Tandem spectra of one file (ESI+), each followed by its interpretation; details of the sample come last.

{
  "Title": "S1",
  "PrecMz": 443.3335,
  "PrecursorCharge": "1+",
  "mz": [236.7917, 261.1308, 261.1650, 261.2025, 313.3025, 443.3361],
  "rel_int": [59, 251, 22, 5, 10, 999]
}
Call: Unassigned. Retention 6.4 min.

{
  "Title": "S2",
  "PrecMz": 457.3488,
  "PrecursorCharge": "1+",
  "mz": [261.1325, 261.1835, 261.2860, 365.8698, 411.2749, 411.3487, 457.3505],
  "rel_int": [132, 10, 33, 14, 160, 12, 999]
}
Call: Tentative composition C24H50NaO6+. This scan alone may not settle the call. Retention 6.6 min.

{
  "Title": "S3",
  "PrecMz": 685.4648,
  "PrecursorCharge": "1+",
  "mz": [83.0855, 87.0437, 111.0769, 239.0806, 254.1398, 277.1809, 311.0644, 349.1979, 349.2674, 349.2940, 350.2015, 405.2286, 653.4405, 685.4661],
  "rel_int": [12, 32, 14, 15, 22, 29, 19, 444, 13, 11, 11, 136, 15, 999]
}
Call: Small ions: 87.0437 C4H7O2+. Ranked ion formulas (unconfirmed): C33H71N2O8P2+, score 0.08. Retention 6.4 min.

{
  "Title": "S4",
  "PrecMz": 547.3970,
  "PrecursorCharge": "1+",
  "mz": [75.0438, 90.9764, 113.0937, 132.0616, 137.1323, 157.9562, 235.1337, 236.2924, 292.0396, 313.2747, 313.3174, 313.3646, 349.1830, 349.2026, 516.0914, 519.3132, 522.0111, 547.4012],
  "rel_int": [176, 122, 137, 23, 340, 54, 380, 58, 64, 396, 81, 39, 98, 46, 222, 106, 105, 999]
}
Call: Small ions: 137.1323 C10H17+, 75.0438 C3H7O2+. Retention 6.3 min.

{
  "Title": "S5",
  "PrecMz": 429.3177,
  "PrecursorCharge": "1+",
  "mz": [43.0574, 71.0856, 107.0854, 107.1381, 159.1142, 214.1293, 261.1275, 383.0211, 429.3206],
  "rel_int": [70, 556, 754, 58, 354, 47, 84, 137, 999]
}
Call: Small ions: 107.0854 C8H11+, 71.0856 C5H11+. Ranked ion formulas (unconfirmed): C22H46NaO6+, score 0.12. Retention 7.0 min.

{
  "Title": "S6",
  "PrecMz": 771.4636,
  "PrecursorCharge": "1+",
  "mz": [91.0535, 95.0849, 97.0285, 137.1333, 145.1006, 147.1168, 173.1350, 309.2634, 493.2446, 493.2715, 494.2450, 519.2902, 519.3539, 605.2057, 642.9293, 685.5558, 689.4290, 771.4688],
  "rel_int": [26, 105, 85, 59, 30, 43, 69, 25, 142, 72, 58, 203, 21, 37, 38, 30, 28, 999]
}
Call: Small ions: 147.1168 C11H15+, 145.1006 C11H13+, 97.0285 C5H5O2+, 95.0849 C7H11+, 91.0535 C7H7+. Retention 6.5 min.

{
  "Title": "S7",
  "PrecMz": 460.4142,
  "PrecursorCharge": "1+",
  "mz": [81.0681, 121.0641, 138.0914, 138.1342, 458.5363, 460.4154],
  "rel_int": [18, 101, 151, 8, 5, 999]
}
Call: [M+H]+ of C30H53NO2; a weak lead is N-Docosanoyltyramine, CCCCCCCCCCCCCCCCCCCCCC(=O)NCCc1ccc(O)cc1 or something close to it. Class: Phenols. (p = 0.56). Retention 6.6 min.
Peak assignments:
  121.0641 = C8H9O+
  138.0914 = C8H12NO+
  460.4154 = C30H54NO2+ precursor
Possible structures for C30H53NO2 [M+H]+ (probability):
  N-Docosanoyltyramine, CCCCCCCCCCCCCCCCCCCCCC(=O)NCCc1ccc(O)cc1: 0.56
  not listed: 0.44

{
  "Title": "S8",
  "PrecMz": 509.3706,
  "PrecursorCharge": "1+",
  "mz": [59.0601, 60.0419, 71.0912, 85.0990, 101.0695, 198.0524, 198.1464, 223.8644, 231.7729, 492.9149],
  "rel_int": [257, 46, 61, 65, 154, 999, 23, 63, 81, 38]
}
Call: Likely formula C30H50N2O3 ([M+Na]+, ion C30H50N2NaO3+). This ion alone may not settle the call. (p = 0.89). Retention 6.3 min.
Peak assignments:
  59.0601 = C2H7N2+
  198.0524 = C10H9NNaO2+

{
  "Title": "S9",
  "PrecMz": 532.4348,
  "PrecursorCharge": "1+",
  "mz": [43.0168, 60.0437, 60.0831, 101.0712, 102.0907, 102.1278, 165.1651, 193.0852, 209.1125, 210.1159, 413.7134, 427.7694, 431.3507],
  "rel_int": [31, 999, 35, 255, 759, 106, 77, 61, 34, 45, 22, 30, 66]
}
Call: Ranked ion formulas (unconfirmed): C33H58NO4+, score 0.78. If C33H58NO4+: peaks explained: 431.3507 C28H47O3+, 193.0852 C11H13O3+, 102.1278 C6H16N+, 102.0907 C5H12NO+, 60.0437 C2H6NO+. Retention 7.0 min.

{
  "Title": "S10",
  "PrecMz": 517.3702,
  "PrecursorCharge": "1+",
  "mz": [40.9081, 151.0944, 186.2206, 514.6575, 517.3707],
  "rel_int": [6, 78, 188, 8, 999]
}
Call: Composition C26H54NaO8+; not identified further. This ion alone may not settle the call. Retention 7.0 min.

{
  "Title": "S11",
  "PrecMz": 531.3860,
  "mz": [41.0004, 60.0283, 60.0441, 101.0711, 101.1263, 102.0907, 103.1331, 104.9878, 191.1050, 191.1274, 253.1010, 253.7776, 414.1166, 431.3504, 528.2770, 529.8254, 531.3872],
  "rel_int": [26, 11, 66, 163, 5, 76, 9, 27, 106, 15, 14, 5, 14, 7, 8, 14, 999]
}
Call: Tentative composition C27H56NaO8+. This ion alone may not settle the call. Retention 7.0 min.

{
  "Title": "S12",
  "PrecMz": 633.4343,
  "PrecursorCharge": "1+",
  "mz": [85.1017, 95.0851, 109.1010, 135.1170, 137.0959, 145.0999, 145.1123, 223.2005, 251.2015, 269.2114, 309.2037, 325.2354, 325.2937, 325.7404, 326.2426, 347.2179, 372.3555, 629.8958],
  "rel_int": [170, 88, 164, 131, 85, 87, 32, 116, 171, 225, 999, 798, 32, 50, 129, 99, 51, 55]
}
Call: Tentative composition C35H62NaO8+. This ion alone may not settle the call. (p = 0.56). Retention 6.6 min.
Peak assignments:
  85.1017 = C6H13+
  95.0851 = C7H11+
  109.1010 = C8H13+
  135.1170 = C10H15+
  137.0959 = C9H13O+
  145.0999 = C11H13+
  269.2114 = C16H29O3+
  347.2179 = C19H32NaO4+

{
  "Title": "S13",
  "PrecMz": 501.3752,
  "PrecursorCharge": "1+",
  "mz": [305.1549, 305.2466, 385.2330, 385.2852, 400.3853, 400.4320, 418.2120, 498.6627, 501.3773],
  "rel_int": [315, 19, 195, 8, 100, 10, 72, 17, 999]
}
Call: [M+Na]+ of C26H54O7; a weak lead is 3,6,9,12,15,18-Hexaoxadotriacontan-1-ol, CCCCCCCCCCCCCCOCCOCCOCCOCCOCCOCCO or something close to it. Retention 7.1 min.

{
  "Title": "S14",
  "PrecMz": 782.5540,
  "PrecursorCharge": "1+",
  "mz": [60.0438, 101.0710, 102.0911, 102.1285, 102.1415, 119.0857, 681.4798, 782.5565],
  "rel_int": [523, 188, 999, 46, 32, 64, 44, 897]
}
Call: Small ions: 119.0857 C9H11+, 102.0911 C5H12NO+, 101.0710 C4H9N2O+, 60.0438 C2H6NO+. Retention 7.1 min.

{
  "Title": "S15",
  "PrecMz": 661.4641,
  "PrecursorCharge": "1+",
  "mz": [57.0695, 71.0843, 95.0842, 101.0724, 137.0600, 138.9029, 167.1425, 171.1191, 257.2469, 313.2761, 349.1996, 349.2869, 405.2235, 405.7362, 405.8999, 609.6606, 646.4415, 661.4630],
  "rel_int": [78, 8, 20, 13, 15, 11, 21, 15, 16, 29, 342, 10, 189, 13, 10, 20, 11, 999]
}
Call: [M+Na]+ of C37H66O8; a weak lead is CCCCCC(O)C=CC1C(O)CC(O)C1CC=CCC(=O)OC(CO)COC(=O)CCCCCCCCCCCCC(C)C or something close to it. Class: Fatty Acyls. (p = 0.50). Retention 6.7 min.
Peak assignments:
  57.0695 = C4H9+
  95.0842 = C7H11+
  137.0600 = C8H9O2+
  167.1425 = C11H19O+
  257.2469 = C16H33O2+
  349.1996 = C20H29O5+
  405.2235 = C21H34NaO6+
  661.4630 = C37H66NaO8+ precursor
Possible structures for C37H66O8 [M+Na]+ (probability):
  CCCCCC(O)C=CC1C(O)CC(O)C1CC=CCC(=O)OCC(O)COC(=O)CCCCCCCCCCCCC(C)C: 0.16
  CCCCCCCCCCCCCCCC(=O)OCC(O)COC(=O)CC=CCC1C(O)CC(O)C1C=CC(O)CCCCC: 0.09
  CCCCCC(O)C=CC1C(O)CC(O)C1CC=CCC(=O)OC(CO)COC(=O)CCCCCCCCCCCCC(C)C: 0.03
  CCCCCCCCCCCCCCCC(=O)OCC(CO)OC(=O)CC=CCC1C(O)CC(O)C1C=CC(O)CCCCC: 0.03
  not listed: 0.69

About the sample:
Source: Thapsia garganica
Preparation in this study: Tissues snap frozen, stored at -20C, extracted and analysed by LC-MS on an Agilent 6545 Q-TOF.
Data set: Thapsia Chemical Defense
Tags: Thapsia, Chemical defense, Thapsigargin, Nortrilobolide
